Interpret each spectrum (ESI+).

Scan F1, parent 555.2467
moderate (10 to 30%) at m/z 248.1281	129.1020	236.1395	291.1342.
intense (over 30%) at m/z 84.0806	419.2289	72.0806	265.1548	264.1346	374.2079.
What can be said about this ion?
Low-mass fragments fit 129.1020 C6H13N2O+, 84.0806 C5H10N+, 72.0806 C4H10N+. Candidate ion formulas, none certain: C29H31N8O4+ (score 0.19, explains 100%). Retention 363 s.

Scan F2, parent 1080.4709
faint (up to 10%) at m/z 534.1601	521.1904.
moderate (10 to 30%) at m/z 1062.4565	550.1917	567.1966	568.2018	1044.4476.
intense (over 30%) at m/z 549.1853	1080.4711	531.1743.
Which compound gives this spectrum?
Losses from the precursor: H2O to 1062.4565, 2 H2O to 1044.4476. Retention 364 s.

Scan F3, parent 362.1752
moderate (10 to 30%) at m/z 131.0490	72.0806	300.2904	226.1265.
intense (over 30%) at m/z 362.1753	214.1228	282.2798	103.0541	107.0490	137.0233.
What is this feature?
Likely formula C23H23NO3 ([M+H]+, ion C23H24NO3+). (p = 0.81). Retention 365 s.
Assigned peaks: 362.1753 = precursor | 214.1228 = C14H16NO+ (C9H8O2 lost) | 137.0233 = C7H5O3+ | 131.0490 = C9H7O+ | 107.0490 = C7H7O+ | 103.0541 = C8H7+ | 72.0806 = C4H10N+

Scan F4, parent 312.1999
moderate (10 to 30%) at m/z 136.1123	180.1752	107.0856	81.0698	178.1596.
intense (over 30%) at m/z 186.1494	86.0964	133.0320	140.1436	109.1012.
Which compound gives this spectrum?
Ion formula probably C17H30NO2S+. (p = 0.59). Retention 366 s.
Assigned peaks: 186.1494 = C10H20NO2+ (C7H10S lost) | 180.1752 = C12H22N+ (C5H8O2S lost) | 178.1596 = C12H20N+ (C5H10O2S lost) | 140.1436 = C9H18N+ (C8H12O2S lost) | 136.1123 = C9H14N+ (C8H16O2S lost) | 133.0320 = C5H9O2S+ (C12H21N lost) | 109.1012 = C8H13+ | 107.0856 = C8H11+ | 86.0964 = C5H12N+ | 81.0698 = C6H9+

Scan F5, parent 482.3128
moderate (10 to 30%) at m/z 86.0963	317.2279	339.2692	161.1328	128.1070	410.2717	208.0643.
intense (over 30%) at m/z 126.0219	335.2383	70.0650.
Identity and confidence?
Low-mass fragments fit 161.1328 C12H17+, 128.1070 C7H14NO+, 86.0963 C5H12N+, 70.0650 C4H8N+. Retention 367 s.

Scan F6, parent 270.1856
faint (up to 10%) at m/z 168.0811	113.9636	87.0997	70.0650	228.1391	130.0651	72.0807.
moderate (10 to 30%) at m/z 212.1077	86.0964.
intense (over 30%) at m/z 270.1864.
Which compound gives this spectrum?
Likely formula C18H23NO ([M+H]+, ion C18H24NO+). (p = 0.84). Retention 368 s.
Assigned peaks: 270.1864 = precursor | 228.1391 = C15H18NO+ (C3H6 lost) | 212.1077 = C14H14NO+ (C4H10 lost) | 168.0811 = C12H10N+ (C6H14O lost) | 130.0651 = C9H8N+ (C9H16O lost) | 86.0964 = C5H12N+ (C13H12O lost) | 72.0807 = C4H10N+ (C14H14O lost) | 70.0650 = C4H8N+

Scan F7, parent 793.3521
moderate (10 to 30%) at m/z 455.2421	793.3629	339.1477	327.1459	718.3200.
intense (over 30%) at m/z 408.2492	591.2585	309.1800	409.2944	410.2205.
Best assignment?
Losses from the precursor: C2H5NO2 to 718.3200. Retention 370 s.

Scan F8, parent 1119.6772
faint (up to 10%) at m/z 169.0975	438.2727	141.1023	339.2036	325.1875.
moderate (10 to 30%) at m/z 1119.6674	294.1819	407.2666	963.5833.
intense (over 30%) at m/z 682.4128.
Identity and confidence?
Low-mass fragments fit 169.0975 C8H13N2O2+, 141.1023 C7H13N2O+. Retention 371 s.

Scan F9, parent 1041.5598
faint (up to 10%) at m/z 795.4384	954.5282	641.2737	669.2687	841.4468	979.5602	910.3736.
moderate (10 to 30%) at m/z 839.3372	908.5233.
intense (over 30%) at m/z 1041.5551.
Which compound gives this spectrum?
Ion formula probably C48H78N10NaO14+. Another ion of the same compound would help confirm this. (p = 0.72). Retention 371 s.
Assigned peaks: 1041.5551 = precursor | 979.5602 = C47H76N10NaO11+ (CH2O3 lost) | 669.2687 = C26H42N6NaO13+

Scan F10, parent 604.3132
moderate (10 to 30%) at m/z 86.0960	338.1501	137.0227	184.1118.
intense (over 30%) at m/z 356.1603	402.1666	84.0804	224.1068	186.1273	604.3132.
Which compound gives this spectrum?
Low-mass fragments fit 86.0960 C5H12N+, 84.0804 C5H10N+. Retention 372 s.

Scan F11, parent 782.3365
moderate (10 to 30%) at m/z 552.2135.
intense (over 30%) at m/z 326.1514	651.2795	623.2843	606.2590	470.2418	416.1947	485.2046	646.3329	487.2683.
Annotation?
Unassigned. Retention 375 s.

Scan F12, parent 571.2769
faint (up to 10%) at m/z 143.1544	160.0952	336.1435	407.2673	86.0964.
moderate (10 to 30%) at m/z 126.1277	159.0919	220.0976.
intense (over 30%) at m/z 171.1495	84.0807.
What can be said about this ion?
Low-mass fragments fit 171.1495 C9H19N2O+, 159.0919 C10H11N2+, 143.1544 C8H19N2+, 126.1277 C8H16N+, 86.0964 C5H12N+, 84.0807 C5H10N+. Candidate ion formulas, none certain: C29H39N4O8+ (score 0.10, explains 94%). Retention 375 s.

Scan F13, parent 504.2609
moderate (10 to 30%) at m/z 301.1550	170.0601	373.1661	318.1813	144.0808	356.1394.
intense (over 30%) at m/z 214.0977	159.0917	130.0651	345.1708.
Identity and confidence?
Tentatively CC(C)CC(NC(=O)C(Cc1c[nH]c2ccccc12)NC(=O)C(N)Cc1c[nH]c2ccccc12)C(=O)O or a related isomer (C28H33N5O4, [M+H]+). (p = 0.52). Retention 376 s.
Assigned peaks: 373.1661 = C22H21N4O2+ (C6H13NO2 lost) | 356.1394 = C22H18N3O2+ (C6H16N2O2 lost) | 345.1708 = C21H21N4O+ (C7H13NO3 lost) | 318.1813 = C17H24N3O3+ (C11H10N2O lost) | 301.1550 = C17H21N2O3+ | 214.0977 = C12H12N3O+ | 170.0601 = C11H8NO+ | 159.0917 = C10H11N2+ | 144.0808 = C10H10N+ | 130.0651 = C9H8N+
Candidates for C28H33N5O4 [M+H]+, with the chance of each: CC(C)CC(NC(=O)C(Cc1c[nH]c2ccccc12)NC(=O)C(N)Cc1c[nH]c2ccccc12)C(=O)O, p=32% | CCC(C)C(NC(=O)C(Cc1c[nH]c2ccccc12)NC(=O)C(N)Cc1c[nH]c2ccccc12)C(=O)O, p=15% | other, p=53%

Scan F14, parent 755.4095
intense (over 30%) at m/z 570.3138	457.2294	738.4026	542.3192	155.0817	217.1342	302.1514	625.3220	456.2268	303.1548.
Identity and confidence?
Likely formula C37H54N8O9 ([M+H]+, ion C37H55N8O9+). This scan alone may not settle the call. (p = 0.90). Retention 377 s.
Assigned peaks: 570.3138 = C26H44N5O9+ (C11H11N3 lost) | 542.3192 = C25H44N5O8+ | 303.1548 = C13H23N2O6+ | 302.1514 = C18H22O4+• | 217.1342 = C13H17N2O+ | 155.0817 = C7H11N2O2+

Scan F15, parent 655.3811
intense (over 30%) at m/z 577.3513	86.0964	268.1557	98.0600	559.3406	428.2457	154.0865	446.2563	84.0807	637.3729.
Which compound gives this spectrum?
Low-mass fragments fit 154.0865 C8H12NO2+, 98.0600 C5H8NO+, 86.0964 C5H12N+, 84.0807 C5H10N+. Retention 377 s.

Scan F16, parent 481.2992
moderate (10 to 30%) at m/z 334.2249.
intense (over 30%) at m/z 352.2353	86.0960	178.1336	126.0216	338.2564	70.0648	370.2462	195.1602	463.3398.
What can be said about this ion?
Low-mass fragments fit 86.0960 C5H12N+, 70.0648 C4H8N+. Retention 378 s.

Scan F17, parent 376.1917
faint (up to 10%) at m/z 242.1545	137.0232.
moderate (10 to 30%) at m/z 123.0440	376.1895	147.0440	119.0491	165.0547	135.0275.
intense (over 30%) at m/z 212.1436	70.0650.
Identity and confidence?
Candidate ion formulas, none certain: C24H26NO3+ (score 0.67, explains 78%). Assuming C24H26NO3+: fragment formulas: 242.1545 C16H20NO+, 212.1436 C15H18N+, 165.0547 C9H9O3+, 147.0440 C9H7O2+, 137.0232 C7H5O3+, 123.0440 C7H7O2+, 119.0491 C8H7O+, 70.0650 C4H8N+. Retention 379 s.

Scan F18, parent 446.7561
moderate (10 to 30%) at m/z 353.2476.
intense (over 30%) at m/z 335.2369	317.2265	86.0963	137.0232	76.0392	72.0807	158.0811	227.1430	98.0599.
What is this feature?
Low-mass fragments fit 158.0811 C7H12NO3+, 98.0599 C5H8NO+, 86.0963 C5H12N+, 76.0392 C2H6NO2+, 72.0807 C4H10N+. Retention 381 s.

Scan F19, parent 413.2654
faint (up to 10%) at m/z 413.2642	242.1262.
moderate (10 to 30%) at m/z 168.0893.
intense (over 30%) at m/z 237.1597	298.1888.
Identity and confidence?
Candidate ion formulas, none certain: C21H37N2O6+ (score 0.71, explains 100%). Top candidate: [M+H]+ of C21H36N2O6. Retention 382 s.

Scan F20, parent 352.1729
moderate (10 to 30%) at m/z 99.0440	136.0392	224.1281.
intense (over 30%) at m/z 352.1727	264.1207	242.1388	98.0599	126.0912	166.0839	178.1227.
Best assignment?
Low-mass fragments fit 126.0912 C7H12NO+, 99.0440 C5H7O2+, 98.0599 C5H8NO+. Retention 383 s.

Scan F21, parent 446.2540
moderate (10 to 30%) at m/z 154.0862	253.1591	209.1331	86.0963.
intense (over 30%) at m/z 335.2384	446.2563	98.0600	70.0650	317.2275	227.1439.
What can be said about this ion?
Ion formula probably C25H36NO6+. Another ion of the same compound would help confirm this. (p = 0.88). Retention 383 s.
Assigned peaks: 446.2563 = precursor | 335.2384 = C24H31O+ (CH5NO5 lost) | 317.2275 = C24H29+ (CH7NO6 lost) | 253.1591 = C18H21O+ (C7H15NO5 lost) | 227.1439 = C16H19O+ | 209.1331 = C16H17+ | 154.0862 = C8H12NO2+ | 98.0600 = C5H8NO+ | 86.0963 = C5H12N+ | 70.0650 = C4H8N+

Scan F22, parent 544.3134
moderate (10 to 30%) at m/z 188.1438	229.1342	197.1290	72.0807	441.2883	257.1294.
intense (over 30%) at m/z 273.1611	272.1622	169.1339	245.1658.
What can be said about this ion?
Likely formula C28H41N5O6 ([M+H]+, ion C28H42N5O6+). (p = 0.96). Retention 383 s.
Assigned peaks: 257.1294 = C15H17N2O2+ | 245.1658 = C15H21N2O+ | 229.1342 = C14H17N2O+ | 197.1290 = C10H17N2O2+ | 188.1438 = C13H18N+ | 169.1339 = C9H17N2O+ | 72.0807 = C4H10N+

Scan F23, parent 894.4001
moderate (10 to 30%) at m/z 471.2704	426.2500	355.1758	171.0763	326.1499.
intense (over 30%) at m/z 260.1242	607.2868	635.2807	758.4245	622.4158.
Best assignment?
Low-mass fragments fit 171.0763 C7H11N2O3+. Retention 384 s.

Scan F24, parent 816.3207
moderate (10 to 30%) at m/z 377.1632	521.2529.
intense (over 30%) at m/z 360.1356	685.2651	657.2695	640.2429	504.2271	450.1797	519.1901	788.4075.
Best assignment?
Unassigned. Retention 384 s.

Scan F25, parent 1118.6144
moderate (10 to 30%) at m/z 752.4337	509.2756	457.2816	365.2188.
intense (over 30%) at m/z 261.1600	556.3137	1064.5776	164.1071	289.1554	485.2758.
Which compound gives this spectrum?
Low-mass fragments fit 164.1071 C10H14NO+. Retention 385 s.

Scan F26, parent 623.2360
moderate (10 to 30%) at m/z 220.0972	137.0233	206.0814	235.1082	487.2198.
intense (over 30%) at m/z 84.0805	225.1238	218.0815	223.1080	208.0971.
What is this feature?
Low-mass fragments fit 84.0805 C5H10N+. Retention 386 s.

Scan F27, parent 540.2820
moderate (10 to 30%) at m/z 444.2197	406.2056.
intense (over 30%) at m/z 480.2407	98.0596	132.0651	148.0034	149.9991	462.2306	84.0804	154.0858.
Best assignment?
Ion formula probably C27H42NO10+. This scan alone may not settle the call. (p = 0.54). Retention 386 s.
Assigned peaks: 154.0858 = C8H12NO2+ | 132.0651 = C5H10NO3+ | 98.0596 = C5H8NO+ | 84.0804 = C5H10N+

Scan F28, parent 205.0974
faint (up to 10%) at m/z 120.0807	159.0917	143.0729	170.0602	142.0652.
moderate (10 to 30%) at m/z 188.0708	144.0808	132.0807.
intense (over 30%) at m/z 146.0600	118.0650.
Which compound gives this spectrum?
Likely formula C11H12N2O2 ([M+H]+, ion C11H13N2O2+). Likely class: Indoles and derivatives. (p = 0.98). Retention 391 s.
Assigned peaks: 188.0708 = C11H10NO2+ (NH3 lost) | 170.0602 = C11H8NO+ (H2O + NH3 lost) | 159.0917 = C10H11N2+ (CH2O2 lost) | 146.0600 = C9H8NO+ (C2H5NO lost) | 144.0808 = C10H10N+ (CH3NO2 lost) | 142.0652 = C10H8N+ (CH5NO2 lost) | 132.0807 = C9H10N+ (C2H3NO2 lost) | 120.0807 = C8H10N+ (C3H3NO2 lost) | 118.0650 = C8H8N+ (C3H5NO2 lost)
Candidates for C11H12N2O2 [M+H]+, with the chance of each: Tryptophan, NC(Cc1c[nH]c2ccccc12)C(=O)O, p=30% | other, p=70%

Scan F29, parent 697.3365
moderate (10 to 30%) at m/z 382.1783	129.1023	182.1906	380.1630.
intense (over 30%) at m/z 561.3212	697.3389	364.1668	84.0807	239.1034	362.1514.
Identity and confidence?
Low-mass fragments fit 129.1023 C6H13N2O+, 84.0807 C5H10N+. Retention 392 s.

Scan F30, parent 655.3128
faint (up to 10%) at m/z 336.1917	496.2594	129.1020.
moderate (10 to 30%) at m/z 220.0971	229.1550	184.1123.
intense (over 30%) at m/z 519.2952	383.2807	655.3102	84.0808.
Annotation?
Ion formula probably C37H43N4O7+. (p = 0.58). Retention 394 s.
Assigned peaks: 655.3102 = precursor | 519.2952 = C30H39N4O4+ (C7H4O3 lost) | 496.2594 = C31H34N3O3+ (C6H9NO4 lost) | 336.1917 = C17H26N3O4+ | 229.1550 = C11H21N2O3+ | 220.0971 = C12H14NO3+ | 184.1123 = C13H14N+ | 129.1020 = C6H13N2O+ | 84.0808 = C5H10N+

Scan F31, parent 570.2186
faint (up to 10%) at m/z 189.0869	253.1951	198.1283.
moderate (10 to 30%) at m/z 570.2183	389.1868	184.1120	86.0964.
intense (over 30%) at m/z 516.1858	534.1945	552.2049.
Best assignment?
Losses from the precursor: 3 H2O to 516.1858. Low-mass fragments fit 86.0964 C5H12N+. Retention 397 s.

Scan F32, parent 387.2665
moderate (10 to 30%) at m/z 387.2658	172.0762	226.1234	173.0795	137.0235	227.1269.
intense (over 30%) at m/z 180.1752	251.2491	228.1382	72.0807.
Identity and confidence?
Low-mass fragments fit 72.0807 C4H10N+. Retention 398 s.

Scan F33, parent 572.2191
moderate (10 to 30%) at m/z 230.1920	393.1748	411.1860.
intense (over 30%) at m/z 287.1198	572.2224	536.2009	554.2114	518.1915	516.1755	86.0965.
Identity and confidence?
Low-mass fragments fit 86.0965 C5H12N+. Retention 402 s.

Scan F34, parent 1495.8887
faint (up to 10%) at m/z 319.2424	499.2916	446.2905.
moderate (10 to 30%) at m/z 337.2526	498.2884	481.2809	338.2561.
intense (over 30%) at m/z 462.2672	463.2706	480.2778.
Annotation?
Ion formula probably C74H131N2O28+. (p = 0.58). Retention 404 s.
Assigned peaks: 498.2884 = C32H38N2O3+• | 480.2778 = C32H36N2O2+• | 462.2672 = C32H34N2O+• | 446.2905 = C26H40NO5+ | 337.2526 = C24H33O+ | 319.2424 = C24H31+

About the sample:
Organism or sample type: Burkholderia
Acquired on: Orbitrap ID-X
Preparation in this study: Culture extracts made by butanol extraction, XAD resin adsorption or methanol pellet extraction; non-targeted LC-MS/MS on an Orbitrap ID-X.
Method: Orbitrap ID-X LC-MS/MS
Medium: 2S4G
Extract: butanol
Title: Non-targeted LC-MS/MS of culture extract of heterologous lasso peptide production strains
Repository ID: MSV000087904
